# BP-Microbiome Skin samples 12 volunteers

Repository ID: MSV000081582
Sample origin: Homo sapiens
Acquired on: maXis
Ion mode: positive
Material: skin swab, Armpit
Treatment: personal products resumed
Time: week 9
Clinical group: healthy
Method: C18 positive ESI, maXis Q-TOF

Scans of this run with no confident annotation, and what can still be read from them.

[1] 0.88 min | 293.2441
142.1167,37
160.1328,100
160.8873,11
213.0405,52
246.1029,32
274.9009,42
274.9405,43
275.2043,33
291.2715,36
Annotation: Tentatively Edetol, CC(O)CN(CCN(CC(C)O)CC(C)O)CC(C)O (C14H32N2O4, [M+H]+). Some main peaks are unassigned, so the spectrum may be mixed.

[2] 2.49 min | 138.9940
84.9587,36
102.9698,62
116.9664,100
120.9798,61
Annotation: Probably not a sample metabolite as such: calcium adduct ion, CaCH7O5+.

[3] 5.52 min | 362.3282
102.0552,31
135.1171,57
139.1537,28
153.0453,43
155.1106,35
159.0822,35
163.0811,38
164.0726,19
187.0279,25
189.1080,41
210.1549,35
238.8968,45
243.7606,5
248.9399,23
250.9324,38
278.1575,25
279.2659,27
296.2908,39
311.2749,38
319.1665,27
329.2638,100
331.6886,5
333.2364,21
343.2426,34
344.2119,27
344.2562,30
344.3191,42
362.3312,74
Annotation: Mass differences fit H2O to 344.3191. By mass alone: 135.1171 C10H15+, 102.0552 C4H8NO2+.

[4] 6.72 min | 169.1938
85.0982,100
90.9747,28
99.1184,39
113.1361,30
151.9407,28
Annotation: Tentative composition C12H25+. A better scan would help confirm this. Some main peaks are unassigned, so the spectrum may be mixed.

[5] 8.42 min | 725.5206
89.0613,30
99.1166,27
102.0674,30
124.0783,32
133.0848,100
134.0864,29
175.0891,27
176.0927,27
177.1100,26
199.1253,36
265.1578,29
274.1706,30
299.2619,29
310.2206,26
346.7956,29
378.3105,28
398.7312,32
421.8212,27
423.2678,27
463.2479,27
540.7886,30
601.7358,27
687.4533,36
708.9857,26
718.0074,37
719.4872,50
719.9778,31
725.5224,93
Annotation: By mass alone: 99.1166 C7H15+.

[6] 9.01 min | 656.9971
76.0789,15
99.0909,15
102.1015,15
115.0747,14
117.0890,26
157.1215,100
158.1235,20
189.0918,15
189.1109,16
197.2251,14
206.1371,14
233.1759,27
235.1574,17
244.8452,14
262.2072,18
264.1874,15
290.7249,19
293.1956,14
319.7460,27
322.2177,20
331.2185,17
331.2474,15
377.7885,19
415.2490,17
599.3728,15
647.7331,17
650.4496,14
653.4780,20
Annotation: By mass alone: 102.1015 C4H12N3+, 99.0909 C5H11N2+.
